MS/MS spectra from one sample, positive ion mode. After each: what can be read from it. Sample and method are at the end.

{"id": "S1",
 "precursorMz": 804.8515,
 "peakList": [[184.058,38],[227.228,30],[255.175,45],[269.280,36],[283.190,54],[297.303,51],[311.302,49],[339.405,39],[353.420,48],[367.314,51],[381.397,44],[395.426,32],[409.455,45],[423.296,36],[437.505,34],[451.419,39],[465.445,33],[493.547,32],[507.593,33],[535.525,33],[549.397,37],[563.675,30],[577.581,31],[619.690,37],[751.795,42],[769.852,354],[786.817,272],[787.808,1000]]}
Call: Tentative composition C54H110NO2+. This scan alone may not settle the call. Elutes at 4353 s.

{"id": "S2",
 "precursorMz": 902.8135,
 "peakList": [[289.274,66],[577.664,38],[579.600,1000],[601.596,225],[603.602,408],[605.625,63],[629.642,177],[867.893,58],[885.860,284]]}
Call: Composition C57H108NO6+; not identified further. Elutes at 4359 s.

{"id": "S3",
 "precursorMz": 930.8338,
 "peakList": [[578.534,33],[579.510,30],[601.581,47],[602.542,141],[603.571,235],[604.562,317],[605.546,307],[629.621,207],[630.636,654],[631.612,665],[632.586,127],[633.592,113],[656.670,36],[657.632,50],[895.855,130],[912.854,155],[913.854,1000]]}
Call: Tentative composition C59H110NO6+. The selected precursor is its M+2 isotope peak. Elutes at 4335 s.

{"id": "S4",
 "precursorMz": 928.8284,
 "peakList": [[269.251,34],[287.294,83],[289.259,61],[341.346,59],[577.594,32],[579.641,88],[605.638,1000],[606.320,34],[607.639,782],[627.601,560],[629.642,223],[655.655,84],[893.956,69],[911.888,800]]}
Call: Peaks explained: 655.655 C42H87O4+, 607.639 C41H83O2+, 579.641 C40H83O+, 287.294 C18H39O2+. Tentative composition C59H110NO6+. Much of the strong signal is not assigned to this ion. Elutes at 4362 s.

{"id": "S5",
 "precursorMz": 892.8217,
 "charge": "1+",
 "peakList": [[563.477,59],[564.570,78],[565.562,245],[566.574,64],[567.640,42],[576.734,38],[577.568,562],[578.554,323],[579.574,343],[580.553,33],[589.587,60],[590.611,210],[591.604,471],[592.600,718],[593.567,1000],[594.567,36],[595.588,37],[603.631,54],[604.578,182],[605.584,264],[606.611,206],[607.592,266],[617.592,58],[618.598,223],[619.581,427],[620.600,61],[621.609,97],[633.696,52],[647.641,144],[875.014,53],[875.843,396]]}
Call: Tentative composition C56H108NO6+. The selected precursor is its M+2 isotope peak. Elutes at 4354 s.

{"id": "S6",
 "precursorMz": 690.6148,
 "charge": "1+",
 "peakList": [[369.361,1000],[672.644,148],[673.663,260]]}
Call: Tentative composition C47H80NO2+. This scan alone may not settle the call. Elutes at 4367 s.

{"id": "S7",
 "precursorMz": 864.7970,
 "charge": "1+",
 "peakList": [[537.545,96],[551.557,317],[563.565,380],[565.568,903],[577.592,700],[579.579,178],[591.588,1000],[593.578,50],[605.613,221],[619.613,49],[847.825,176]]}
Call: Tentative composition C54H106NO6+. This scan alone may not settle the call. Elutes at 4346 s.

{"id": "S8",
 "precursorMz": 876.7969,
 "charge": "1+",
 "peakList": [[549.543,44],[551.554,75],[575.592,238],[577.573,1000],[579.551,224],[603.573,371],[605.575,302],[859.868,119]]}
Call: Composition C55H106NO6+; not identified further. This scan alone may not settle the call. Elutes at 4345 s.

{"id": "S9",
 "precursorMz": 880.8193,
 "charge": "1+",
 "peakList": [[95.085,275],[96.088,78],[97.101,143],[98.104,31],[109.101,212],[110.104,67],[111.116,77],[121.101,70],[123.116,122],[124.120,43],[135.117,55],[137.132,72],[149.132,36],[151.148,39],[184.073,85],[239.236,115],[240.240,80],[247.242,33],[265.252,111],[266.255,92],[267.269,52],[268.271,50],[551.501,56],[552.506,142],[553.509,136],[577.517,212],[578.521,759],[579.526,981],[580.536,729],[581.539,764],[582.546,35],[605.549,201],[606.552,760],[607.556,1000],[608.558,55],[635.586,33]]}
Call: Low-mass fragments fit 123.116 C9H15+, 111.116 C8H15+, 109.101 C8H13+, 97.101 C7H13+, 95.085 C7H11+. Formula: undetermined. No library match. Elutes at 4363 s.

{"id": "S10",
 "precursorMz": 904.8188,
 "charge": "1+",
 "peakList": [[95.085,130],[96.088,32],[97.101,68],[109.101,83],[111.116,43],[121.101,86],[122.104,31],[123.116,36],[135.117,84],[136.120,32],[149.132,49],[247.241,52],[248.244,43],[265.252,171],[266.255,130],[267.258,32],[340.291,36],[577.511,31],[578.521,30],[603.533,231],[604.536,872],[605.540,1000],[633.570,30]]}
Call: Low-mass fragments fit 135.117 C10H15+, 121.101 C9H13+, 109.101 C8H13+, 97.101 C7H13+, 95.085 C7H11+. Formula: undetermined. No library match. Elutes at 4326 s.

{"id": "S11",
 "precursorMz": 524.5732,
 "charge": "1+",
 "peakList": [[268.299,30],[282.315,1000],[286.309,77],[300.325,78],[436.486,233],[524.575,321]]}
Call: Fragments: 436.486 C30H62N+, 300.325 C19H42NO+, 286.309 C18H40NO+, 282.315 C19H40N+. Ion C35H74NO+, likely [M]+ of C35H74NO; structure open. Likely class: Organonitrogen compounds. Confidence 0.76. Elutes at 4368 s.

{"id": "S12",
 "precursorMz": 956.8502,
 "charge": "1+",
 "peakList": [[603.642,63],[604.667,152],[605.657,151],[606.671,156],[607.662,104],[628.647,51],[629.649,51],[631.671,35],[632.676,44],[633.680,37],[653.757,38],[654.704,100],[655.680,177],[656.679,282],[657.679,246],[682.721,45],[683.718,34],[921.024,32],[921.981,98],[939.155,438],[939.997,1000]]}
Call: Tentative composition C61H112NO6+. The selected precursor is its M+2 isotope peak. Elutes at 4349 s.

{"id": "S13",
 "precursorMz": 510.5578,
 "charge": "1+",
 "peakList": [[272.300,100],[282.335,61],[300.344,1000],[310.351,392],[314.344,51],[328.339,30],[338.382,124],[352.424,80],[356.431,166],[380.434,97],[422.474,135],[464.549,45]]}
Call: Composition C34H72NO+; not identified further. This scan alone may not settle the call. Much of the strong signal is not assigned to this ion. Elutes at 4360 s.

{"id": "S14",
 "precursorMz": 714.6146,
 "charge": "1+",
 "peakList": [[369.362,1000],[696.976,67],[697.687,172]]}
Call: Tentative composition C49H80NO2+. This scan alone may not settle the call. Elutes at 4349 s.

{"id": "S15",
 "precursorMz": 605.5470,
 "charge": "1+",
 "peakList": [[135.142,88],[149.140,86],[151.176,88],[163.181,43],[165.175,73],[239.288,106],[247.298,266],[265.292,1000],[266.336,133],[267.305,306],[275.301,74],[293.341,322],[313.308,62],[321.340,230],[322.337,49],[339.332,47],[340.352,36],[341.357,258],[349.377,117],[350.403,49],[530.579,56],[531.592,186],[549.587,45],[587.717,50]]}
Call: Composition C39H73O4+; not identified further. This scan alone may not settle the call. Elutes at 4368 s.

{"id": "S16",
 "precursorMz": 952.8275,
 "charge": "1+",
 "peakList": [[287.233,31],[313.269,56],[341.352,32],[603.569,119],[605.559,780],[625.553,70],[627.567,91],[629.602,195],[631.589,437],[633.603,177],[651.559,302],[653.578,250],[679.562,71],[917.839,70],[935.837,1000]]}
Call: Tentative composition C61H110NO6+. Elutes at 4334 s.

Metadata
Organism: Homo sapiens
Acquired on: LTQ Orbitrap Velos
Treatment: icMERS-CoV infection
Extract: MPLEx chloroform phase (lipids)
Method: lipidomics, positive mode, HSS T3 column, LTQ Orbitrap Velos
Time: 24 h
Material: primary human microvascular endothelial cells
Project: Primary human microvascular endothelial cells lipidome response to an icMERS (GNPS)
Keywords: omics, lipidomics, MERS-CoV
